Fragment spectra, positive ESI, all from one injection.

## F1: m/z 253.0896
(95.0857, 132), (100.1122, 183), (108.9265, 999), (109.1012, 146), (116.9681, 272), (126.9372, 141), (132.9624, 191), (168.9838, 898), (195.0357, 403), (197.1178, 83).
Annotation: Small ions: 109.1012 C8H13+, 95.0857 C7H11+. tR 2072 s.

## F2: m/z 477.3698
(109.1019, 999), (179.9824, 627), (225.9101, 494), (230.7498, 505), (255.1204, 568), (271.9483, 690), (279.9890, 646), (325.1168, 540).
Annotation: Tentative composition C28H49N2O4+. A better scan would help confirm this. tR 2074 s.

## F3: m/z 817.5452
(163.1116, 243) "C11H15O+", (184.0731, 201) "C9H12O4+•", (219.1740, 999) "C15H23O+".
Annotation: Likely formula C48H69N3O7 ([M+NH4]+, ion C48H73N4O7+). Another ion of the same compound would help confirm this. tR 2084 s.

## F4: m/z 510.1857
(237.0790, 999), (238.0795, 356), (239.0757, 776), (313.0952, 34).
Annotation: Ranked ion formulas (unconfirmed): C26H28N3O8+, score 0.31. tR 2089 s.

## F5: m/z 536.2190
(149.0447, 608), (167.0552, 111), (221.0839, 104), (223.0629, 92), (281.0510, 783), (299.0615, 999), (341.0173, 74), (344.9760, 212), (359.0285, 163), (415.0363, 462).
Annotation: Small ions: 149.0447 C5H9O5+. tR 2090 s.

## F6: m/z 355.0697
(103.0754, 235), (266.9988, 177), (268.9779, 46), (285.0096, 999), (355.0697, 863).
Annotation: Reads as siloxane background ion. tR 2094 s.

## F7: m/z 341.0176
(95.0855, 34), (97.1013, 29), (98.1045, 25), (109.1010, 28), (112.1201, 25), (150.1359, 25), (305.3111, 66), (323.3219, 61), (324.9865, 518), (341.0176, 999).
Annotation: Ranked ion formulas (unconfirmed): C14H14ClN2O2S2+, score 0.78. The first would be C14H13ClN2O2S2 as [M+H]+. If C14H14ClN2O2S2+: main product ions: 324.9865 C13H10ClN2O2S2+, 95.0855 C7H11+. tR 2097 s.

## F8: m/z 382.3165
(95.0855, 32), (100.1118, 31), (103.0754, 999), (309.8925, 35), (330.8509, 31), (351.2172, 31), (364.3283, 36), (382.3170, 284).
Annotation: Small ions: 103.0754 C5H11O2+. tR 2123 s.

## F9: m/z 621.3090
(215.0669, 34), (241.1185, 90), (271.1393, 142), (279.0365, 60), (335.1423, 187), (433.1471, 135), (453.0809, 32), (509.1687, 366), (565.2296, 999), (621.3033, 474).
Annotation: Composition C33H51O7P2+; not identified further. A better scan would help confirm this. Much of the strong signal is not assigned to this ion. tR 2129 s.

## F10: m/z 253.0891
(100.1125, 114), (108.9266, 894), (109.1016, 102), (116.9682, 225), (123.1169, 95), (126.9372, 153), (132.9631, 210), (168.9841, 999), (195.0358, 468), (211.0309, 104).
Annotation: Small ions: 123.1169 C9H15+, 109.1016 C8H13+. tR 2138 s.

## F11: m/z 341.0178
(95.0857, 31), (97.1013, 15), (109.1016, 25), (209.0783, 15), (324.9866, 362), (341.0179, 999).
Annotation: Ranked ion formulas (unconfirmed): C10H15O9P2+, score 0.42; C12H15KO7P+, score 0.09. Small ions: 109.1016 C8H13+, 95.0857 C7H11+. tR 2165 s.

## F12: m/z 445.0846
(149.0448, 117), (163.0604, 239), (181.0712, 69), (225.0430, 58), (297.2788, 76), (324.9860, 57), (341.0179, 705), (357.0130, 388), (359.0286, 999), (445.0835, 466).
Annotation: Reads as siloxane background ion. tR 2174 s.

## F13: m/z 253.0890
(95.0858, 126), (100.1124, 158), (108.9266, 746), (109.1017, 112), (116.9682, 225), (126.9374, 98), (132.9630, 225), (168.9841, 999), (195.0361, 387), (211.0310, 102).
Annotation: Small ions: 109.1017 C8H13+, 95.0858 C7H11+. tR 2204 s.

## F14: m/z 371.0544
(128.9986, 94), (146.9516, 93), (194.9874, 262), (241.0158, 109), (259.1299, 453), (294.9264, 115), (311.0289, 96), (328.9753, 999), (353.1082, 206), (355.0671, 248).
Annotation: Reads as metal adduct ion. A better scan would help confirm this. tR 2207 s.

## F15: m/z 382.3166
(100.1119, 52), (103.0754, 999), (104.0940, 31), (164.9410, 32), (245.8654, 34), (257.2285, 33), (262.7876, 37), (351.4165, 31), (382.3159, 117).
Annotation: Small ions: 103.0754 C5H11O2+, 100.1119 C6H14N+. tR 2260 s.

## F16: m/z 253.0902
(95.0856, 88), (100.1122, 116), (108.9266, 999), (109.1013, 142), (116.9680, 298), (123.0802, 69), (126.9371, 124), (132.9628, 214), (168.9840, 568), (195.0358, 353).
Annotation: Small ions: 123.0802 C8H11O+, 109.1013 C8H13+, 95.0856 C7H11+. tR 2271 s.

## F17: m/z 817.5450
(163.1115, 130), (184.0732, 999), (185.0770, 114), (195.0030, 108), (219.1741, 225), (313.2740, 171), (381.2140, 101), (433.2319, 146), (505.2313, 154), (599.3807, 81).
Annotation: Small ions: 163.1115 C11H15O+. tR 2304 s.

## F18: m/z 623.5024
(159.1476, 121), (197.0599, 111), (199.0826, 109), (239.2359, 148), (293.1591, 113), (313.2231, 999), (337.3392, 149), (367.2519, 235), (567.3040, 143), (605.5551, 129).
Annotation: Composition C41H67O4+; not identified further. A better scan would help confirm this. Much of the strong signal is not assigned to this ion. tR 2311 s.

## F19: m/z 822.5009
(325.1442, 79) "C20H21O4+", (368.1638, 269) "C25H22NO2+", (382.1843, 122) "C17H29NNaO7+", (386.1553, 165) "C28H20NO+", (586.3688, 999), (587.3646, 119) "C31H52N2NaO7+", (604.3843, 458) "C35H53N2NaO5+•", (605.3546, 65) "C34H50N2NaO6+", (766.5179, 320), (804.5640, 132).
Annotation: Likely formula C48H69N3O7 ([M+Na]+, ion C48H69N3NaO7+). A better scan would help confirm this. tR 2318 s.
Ranked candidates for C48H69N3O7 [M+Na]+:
- CC(C)(C)c1cc(Cn2c(=O)n(Cc3cc(C(C)(C)C)c(O)c(C(C)(C)C)c3)c(=O)n(Cc3cc(C(C)(C)C)c(O)c(C(C)(C)CO)c3)c2=O)cc(C(C)(C)C)c1O (in silico): 0.05
- CC(C)(C)c1cc(Cn2c(=O)n(Cc3cc(C(C)(C)C)c(O)c(C(C)(C)C)c3)c(=O)n(C(O)c3cc(C(C)(C)C)c(O)c(C(C)(C)C)c3)c2=O)cc(C(C)(C)C)c1O (in silico): 0.03
- CC(C)(C)c1cc(Cn2c(=O)n(Cc3cc(C(C)(C)C)c(O)c(C(C)(C)C)c3)c(=O)n(Cc3cc(C(C)(C)C)c(O)c(C(C)(C)C)c3O)c2=O)cc(C(C)(C)C)c1O (in silico): 0.03
- something else: 0.89

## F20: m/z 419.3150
(118.9852, 31), (123.1154, 42), (149.0231, 999) "C8H5O3+", (238.2562, 34), (341.8009, 31), (361.0158, 44), (379.7516, 32).
Annotation: Likely formula C26H42O4 ([M+H]+, ion C26H43O4+). Likely class: Benzene and substituted derivatives. tR 2321 s.
Ranked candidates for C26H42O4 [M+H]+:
- Diisononyl phthalate, CC(C)CCCCCCOC(=O)c1ccccc1C(=O)OCCCCCCC(C)C: 0.09
- Octyl decyl phthalate, CCCCCCCCCCOC(=O)c1ccccc1C(=O)OCCCCCCCC: 0.06
- 2-O-(5-methylhexyl) 1-O-undecyl benzene-1,2-dicarboxylate, CCCCCCCCCCCOC(=O)c1ccccc1C(=O)OCCCCC(C)C: 0.05
- 1-O-dodecyl 2-O-(4-methylpentyl) benzene-1,2-dicarboxylate, CCCCCCCCCCCCOC(=O)c1ccccc1C(=O)OCCCC(C)C: 0.05
- 2-O-butan-2-yl 1-O-tetradecyl benzene-1,2-dicarboxylate, CCCCCCCCCCCCCCOC(=O)c1ccccc1C(=O)OC(C)CC: 0.05
- something else: 0.70

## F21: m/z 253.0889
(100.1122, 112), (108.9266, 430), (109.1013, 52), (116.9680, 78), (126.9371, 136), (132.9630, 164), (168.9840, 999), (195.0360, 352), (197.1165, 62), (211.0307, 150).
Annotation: Small ions: 109.1013 C8H13+. tR 2345 s.

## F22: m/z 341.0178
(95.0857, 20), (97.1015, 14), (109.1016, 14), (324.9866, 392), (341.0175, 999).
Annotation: Ranked ion formulas (unconfirmed): C10H15O9P2+, score 0.57; C12H15KO7P+, score 0.14. The first would be C10H14O9P2 as [M+H]+. If C10H15O9P2+: main product ions: 324.9866 C9H11O9P2+, 95.0857 C7H11+. tR 2346 s.

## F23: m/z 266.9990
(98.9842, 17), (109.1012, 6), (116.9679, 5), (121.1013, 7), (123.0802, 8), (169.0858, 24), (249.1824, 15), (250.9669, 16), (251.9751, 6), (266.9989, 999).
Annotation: Reads as inorganic or metal-containing ion. A better scan would help confirm this. tR 2348 s.

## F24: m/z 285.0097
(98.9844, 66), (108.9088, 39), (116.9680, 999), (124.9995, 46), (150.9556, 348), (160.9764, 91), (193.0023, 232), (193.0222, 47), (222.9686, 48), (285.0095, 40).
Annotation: Reads as inorganic or metal-containing ion. tR 2357 s.

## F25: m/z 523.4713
(95.0856, 863) "C7H11+", (97.1013, 271) "C7H13+", (109.1012, 597) "C8H13+", (111.1169, 141) "C8H15+", (123.1167, 374) "C9H15+", (137.1326, 164) "C10H17+", (151.1478, 61) "C11H19+", (211.2054, 255) "C14H27O+", (239.2367, 181) "C16H31O+", (523.4714, 999) "C33H63O4+ precursor".
Annotation: Tentative composition C33H63O4+. tR 2388 s.

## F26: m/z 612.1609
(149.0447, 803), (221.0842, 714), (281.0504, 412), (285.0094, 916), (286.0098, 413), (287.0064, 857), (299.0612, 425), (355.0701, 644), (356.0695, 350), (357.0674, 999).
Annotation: Small ions: 149.0447 C5H9O5+. tR 2389 s.

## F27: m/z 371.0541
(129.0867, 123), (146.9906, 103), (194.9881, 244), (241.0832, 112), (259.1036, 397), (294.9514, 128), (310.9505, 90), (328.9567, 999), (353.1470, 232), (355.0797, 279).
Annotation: Reads as metal adduct ion. A better scan would help confirm this. tR 2405 s.

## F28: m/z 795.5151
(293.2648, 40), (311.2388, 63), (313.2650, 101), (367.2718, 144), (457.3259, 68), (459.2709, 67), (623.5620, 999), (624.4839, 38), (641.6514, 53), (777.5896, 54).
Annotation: Composition C44H76O10P+; not identified further. A better scan would help confirm this. tR 2410 s.

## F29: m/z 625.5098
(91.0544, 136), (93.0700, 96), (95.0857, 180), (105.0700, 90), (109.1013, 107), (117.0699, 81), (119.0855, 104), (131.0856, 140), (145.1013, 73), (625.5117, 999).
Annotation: Small ions: 145.1013 C11H13+, 131.0856 C10H11+, 119.0855 C9H11+, 117.0699 C9H9+, 109.1013 C8H13+, 105.0700 C8H9+, 95.0857 C7H11+, 93.0700 C7H9+, 91.0544 C7H7+. Possible markers: 91.0544 (benzyl or tropylium). tR 2418 s.

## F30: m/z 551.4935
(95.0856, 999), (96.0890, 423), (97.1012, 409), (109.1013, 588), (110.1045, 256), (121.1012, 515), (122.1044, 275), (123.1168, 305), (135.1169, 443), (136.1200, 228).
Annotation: Small ions: 135.1169 C10H15+, 123.1168 C9H15+, 121.1012 C9H13+, 109.1013 C8H13+, 97.1012 C7H13+, 95.0856 C7H11+. tR 2421 s.

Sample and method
Source: Mus musculus
Acquired on: LTQ Orbitrap Velos Pro
Sample metadata: material: lung; treatment: mock inoculation (PBS); method: lipidomics LC-MS/MS positive mode, LTQ Orbitrap Velos Pro; time: 1 days
Project: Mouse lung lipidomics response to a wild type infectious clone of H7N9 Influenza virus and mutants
Tags: omics, lipidomics, H7N9
MassIVE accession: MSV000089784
